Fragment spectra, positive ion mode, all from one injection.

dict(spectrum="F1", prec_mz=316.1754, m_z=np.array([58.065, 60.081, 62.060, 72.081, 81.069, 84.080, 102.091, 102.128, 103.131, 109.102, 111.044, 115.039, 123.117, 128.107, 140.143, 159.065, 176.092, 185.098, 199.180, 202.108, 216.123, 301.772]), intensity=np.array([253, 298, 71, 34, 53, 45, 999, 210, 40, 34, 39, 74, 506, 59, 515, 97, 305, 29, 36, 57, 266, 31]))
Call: Best ion formula, uncertain: C15H26NO6+. The spectrum may be mixed. Retention time: 41 s. CE 30.
Peaks: m/z 58.065 C3H8N+ | m/z 60.081 C3H10N+ | m/z 62.060 C2H8NO+ | m/z 81.069 C6H9+ | m/z 84.080 C5H10N+ | m/z 102.091 C5H12NO+ | m/z 102.128 C6H16N+ | m/z 115.039 C5H7O3+ | m/z 123.117 C9H15+ | m/z 128.107 C7H14NO+ | m/z 140.143 C9H18N+ | m/z 159.065 C7H11O4+ | m/z 176.092 C7H14NO4+ | m/z 216.123 C10H18NO4+

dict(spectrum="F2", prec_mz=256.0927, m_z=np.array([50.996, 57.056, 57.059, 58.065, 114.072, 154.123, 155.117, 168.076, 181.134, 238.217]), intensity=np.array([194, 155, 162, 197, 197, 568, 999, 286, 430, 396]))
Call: The ion is C10H14N3O5+. A better scan would help confirm this. The spectrum may be mixed. Retention time: 42 s. CE 30.

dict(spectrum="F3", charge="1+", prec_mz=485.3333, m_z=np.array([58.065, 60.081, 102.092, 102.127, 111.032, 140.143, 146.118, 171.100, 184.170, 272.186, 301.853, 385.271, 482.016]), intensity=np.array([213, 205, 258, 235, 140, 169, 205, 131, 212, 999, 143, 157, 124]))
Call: Low-mass fragments fit 146.118 C7H16NO2+, 140.143 C9H18N+, 102.127 C6H16N+, 102.092 C5H12NO+, 60.081 C3H10N+, 58.065 C3H8N+. Formula candidates: C24H45N4O6+ (88% of fragment height). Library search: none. Retention time: 43 s. CE 30.

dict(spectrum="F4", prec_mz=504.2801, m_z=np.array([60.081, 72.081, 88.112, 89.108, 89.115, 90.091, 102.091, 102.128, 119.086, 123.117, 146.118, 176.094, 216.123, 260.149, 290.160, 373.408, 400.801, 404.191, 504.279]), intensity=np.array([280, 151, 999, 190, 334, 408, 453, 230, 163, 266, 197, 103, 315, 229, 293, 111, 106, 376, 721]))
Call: Formula candidates: C24H42NO10+ (74% of fragment height). Under C24H42NO10+: fragments: 404.191 C18H30NO9+, 290.160 C13H24NO6+, 260.149 C12H22NO5+, 216.123 C10H18NO4+, 123.117 C9H15+, 119.086 C9H11+. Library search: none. Retention time: 43 s. CE 30.

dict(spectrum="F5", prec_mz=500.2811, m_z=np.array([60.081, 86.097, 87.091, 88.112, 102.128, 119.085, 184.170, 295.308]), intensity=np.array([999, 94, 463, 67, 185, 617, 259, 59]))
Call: Low-mass fragments fit 119.085 C9H11+, 102.128 C6H16N+, 88.112 C5H14N+, 87.091 C4H11N2+, 60.081 C3H10N+. No confident formula. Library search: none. Retention time: 42 s. CE 30.

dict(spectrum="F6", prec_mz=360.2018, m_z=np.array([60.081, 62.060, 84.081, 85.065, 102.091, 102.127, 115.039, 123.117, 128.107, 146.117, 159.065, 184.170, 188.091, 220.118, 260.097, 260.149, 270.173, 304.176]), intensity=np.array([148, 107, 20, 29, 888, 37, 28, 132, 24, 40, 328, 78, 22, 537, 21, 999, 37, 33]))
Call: Low-mass fragments fit 159.065 C7H11O4+, 123.117 C9H15+, 102.091 C5H12NO+, 62.060 C2H8NO+, 60.081 C3H10N+. No confident formula. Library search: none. The spectrum may be mixed. Retention time: 42 s. CE 30.

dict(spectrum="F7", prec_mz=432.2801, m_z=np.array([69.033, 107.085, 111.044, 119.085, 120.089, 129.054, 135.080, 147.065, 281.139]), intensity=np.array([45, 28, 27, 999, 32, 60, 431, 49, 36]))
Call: [M+NH4]+ of C18H38O10, probably Nonaethylene glycol, OCCOCCOCCOCCOCCOCCOCCOCCOCCO. A better scan would help confirm this. The spectrum may be mixed. Retention time: 42 s. CE 30.
Ranked candidates for C18H38O10 [M+NH4]+: Nonaethylene glycol, OCCOCCOCCOCCOCCOCCOCCOCCOCCO (85%) | none of these (15%)
Peaks: m/z 69.033 C4H5O+ | m/z 119.085 C9H11+ | m/z 129.054 C6H9O3+ | m/z 135.080 C9H11O+ | m/z 147.065 C6H11O4+

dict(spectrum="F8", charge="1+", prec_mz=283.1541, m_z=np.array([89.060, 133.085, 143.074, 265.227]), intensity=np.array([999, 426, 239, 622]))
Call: Best ion formula, uncertain: C15H23O5+. The spectrum may be mixed. Retention time: 41 s. CE 30.
Peaks: m/z 89.060 C4H9O2+ | m/z 133.085 C6H13O3+

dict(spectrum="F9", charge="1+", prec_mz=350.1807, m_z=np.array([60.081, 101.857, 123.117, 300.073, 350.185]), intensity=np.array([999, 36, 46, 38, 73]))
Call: Best ion formula, uncertain: C15H28NO8+. Retention time: 42 s. CE 30.
Peaks: m/z 60.081 C3H10N+ | m/z 123.117 C9H15+

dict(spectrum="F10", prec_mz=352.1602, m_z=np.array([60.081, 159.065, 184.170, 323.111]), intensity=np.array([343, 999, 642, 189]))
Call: Best ion formula, uncertain: C14H26NO9+. Retention time: 41 s. CE 30.
Peaks: m/z 60.081 C3H10N+ | m/z 159.065 C7H11O4+ | m/z 184.170 C11H22NO+

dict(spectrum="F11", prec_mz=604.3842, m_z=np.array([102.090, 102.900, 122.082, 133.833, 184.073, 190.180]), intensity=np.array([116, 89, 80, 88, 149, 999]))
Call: Formula candidates: C34H54NO8+ (53% of fragment height). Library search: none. Retention time: 43 s. CE 30.

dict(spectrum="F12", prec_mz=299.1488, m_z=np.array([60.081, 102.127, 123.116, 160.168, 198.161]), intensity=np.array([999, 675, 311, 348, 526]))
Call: Best ion formula, uncertain: C15H23O6+. This ion alone may not settle the call. The spectrum may be mixed. Retention time: 42 s. CE 30.

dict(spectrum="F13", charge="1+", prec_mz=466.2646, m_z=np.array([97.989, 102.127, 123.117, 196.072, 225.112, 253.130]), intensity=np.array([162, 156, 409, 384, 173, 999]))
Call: Low-mass fragments fit 123.117 C9H15+, 102.127 C6H16N+. No confident formula. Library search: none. Retention time: 42 s. CE 30.

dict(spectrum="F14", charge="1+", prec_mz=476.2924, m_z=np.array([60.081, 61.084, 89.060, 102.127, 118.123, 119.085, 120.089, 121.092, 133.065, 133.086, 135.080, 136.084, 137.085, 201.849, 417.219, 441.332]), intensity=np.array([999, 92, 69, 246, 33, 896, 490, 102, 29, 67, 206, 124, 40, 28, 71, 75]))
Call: Low-mass fragments fit 135.080 C9H11O+, 133.086 C6H13O3+, 119.085 C9H11+, 102.127 C6H16N+, 89.060 C4H9O2+, 60.081 C3H10N+. No confident formula. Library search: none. Retention time: 42 s. CE 30.

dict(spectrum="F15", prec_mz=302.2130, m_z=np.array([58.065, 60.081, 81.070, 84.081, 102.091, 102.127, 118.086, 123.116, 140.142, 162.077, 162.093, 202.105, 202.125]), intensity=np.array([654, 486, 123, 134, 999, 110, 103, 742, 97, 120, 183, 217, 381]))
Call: Low-mass fragments fit 123.116 C9H15+, 118.086 C5H12NO2+, 102.127 C6H16N+, 102.091 C5H12NO+, 84.081 C5H10N+, 81.070 C6H9+, 60.081 C3H10N+, 58.065 C3H8N+. No confident formula. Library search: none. The spectrum may be mixed. Retention time: 42 s. CE 30.

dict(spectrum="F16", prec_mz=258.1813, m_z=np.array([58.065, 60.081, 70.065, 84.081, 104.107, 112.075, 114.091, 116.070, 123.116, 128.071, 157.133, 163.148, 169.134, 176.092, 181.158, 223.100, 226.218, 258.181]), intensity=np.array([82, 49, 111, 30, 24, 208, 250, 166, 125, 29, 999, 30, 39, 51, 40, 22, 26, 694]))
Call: Best ion formula, uncertain: C12H24N3O3+. Retention time: 43 s. CE 30.
Peaks: m/z 58.065 C3H8N+ | m/z 60.081 C3H10N+ | m/z 70.065 C4H8N+ | m/z 112.075 C6H10NO+ | m/z 114.091 C6H12NO+ | m/z 116.070 C5H10NO2+ | m/z 123.116 C9H15+ | m/z 157.133 C8H17N2O+ | m/z 258.181 C12H24N3O3+ (precursor)

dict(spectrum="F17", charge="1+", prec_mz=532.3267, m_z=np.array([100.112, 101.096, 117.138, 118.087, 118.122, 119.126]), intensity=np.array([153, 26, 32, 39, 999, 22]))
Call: Best ion formula, uncertain: C30H46NO7+. This ion alone may not settle the call. Retention time: 42 s. CE 30.
Peaks: m/z 100.112 C6H14N+ | m/z 118.122 C6H16NO+

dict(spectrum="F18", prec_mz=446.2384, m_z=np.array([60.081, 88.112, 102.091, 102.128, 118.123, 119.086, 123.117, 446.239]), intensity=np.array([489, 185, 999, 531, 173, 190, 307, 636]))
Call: Formula candidates: C21H36NO9+ (90% of fragment height). Under C21H36NO9+: main product ions: 123.117 C9H15+, 119.086 C9H11+. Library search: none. The spectrum may be mixed. Retention time: 41 s. CE 30.

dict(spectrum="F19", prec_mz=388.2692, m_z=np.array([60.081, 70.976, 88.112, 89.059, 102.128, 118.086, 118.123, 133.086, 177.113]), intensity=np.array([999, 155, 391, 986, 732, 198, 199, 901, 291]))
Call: Best ion formula, uncertain: C20H38NO6+. A better scan would help confirm this. The spectrum may be mixed. Retention time: 41 s. CE 30.
Peaks: m/z 60.081 C3H10N+ | m/z 88.112 C5H14N+ | m/z 89.059 C4H9O2+ | m/z 102.128 C6H16N+ | m/z 118.086 C5H12NO2+ | m/z 118.123 C6H16NO+ | m/z 133.086 C6H13O3+

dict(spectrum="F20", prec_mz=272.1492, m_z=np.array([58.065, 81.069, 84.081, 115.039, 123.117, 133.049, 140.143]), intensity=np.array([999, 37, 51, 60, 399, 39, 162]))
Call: The ion is C13H22NO5+. A better scan would help confirm this. The spectrum may be mixed. Retention time: 41 s. CE 30.
Peaks: m/z 115.039 C5H7O3+ | m/z 123.117 C9H15+

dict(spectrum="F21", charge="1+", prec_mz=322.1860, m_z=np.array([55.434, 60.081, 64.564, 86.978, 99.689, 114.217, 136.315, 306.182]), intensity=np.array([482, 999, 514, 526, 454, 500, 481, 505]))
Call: Best ion formula, uncertain: C14H28NO7+. A better scan would help confirm this. Much of the strong signal is not assigned to this ion. Retention time: 41 s. CE 30.

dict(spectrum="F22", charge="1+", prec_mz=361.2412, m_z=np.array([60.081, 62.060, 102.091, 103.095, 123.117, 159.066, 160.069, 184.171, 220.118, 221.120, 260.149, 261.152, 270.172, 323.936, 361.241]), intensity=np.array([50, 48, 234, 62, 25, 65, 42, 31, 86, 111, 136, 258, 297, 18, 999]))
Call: The ion is C18H34NO6+. The selected precursor is its M+1 isotope peak. Retention time: 42 s. CE 30.

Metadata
Species: Caenorhabditis elegans
Instrument: Thermo Orbitrap ID-X Tribrid
Genotype: osm-8(dr170) mutant
Medium: NGM plates with OP50, 51 mM NaCl
Method: positive mode lipidomics, C18
Time: day 1 adult
Material: whole worms (day 1 adults)
This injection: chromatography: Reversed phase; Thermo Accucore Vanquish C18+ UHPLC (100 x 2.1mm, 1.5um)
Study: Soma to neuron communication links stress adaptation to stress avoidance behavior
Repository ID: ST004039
